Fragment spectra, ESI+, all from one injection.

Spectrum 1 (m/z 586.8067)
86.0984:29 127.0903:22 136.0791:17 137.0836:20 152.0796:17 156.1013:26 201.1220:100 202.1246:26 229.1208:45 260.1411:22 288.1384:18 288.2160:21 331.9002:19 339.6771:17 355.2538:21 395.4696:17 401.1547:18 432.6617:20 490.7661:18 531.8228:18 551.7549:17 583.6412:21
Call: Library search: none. No formula scored well. Observed at 4.9 min.

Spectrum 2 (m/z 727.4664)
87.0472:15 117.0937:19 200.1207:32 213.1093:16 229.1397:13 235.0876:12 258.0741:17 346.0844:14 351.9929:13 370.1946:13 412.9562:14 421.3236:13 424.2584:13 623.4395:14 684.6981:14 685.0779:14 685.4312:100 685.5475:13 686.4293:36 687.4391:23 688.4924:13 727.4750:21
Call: Best ion formula, uncertain: C38H73KO8P+. This ion alone may not settle the call. Observed at 10.4 min.

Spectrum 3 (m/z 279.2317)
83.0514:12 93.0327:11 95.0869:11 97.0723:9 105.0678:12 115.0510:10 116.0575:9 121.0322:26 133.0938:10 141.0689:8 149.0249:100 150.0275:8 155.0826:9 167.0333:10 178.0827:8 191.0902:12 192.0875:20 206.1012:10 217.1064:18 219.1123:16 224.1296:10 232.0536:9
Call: Best ion formula, uncertain: C18H31O2+. Much of the strong signal is not assigned to this ion. Observed at 7.5 min.

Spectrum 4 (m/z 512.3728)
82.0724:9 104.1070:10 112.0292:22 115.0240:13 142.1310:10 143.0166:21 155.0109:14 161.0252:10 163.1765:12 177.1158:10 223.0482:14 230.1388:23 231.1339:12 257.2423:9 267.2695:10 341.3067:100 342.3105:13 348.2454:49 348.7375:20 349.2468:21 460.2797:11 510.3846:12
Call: Best ion formula, uncertain: C32H50NO4+. Observed at 7.8 min.

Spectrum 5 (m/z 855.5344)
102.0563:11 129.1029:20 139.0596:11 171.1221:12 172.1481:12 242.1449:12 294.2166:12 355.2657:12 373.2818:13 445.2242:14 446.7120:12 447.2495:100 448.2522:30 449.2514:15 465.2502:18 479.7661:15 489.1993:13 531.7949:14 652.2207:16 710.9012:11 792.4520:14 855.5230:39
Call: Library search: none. No formula scored well. Small ions: 129.1029 C6H13N2O+. Observed at 5.6 min.

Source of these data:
Organism or sample type: Mus musculus
Instrument: maXis
Study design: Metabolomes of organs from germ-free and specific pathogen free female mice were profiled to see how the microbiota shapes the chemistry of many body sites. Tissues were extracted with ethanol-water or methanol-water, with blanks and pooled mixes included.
Extract: ethanol-water (9:1)
Method: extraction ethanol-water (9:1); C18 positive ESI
Genotype: specific pathogen free
Health: healthy
Sex: female
Dataset: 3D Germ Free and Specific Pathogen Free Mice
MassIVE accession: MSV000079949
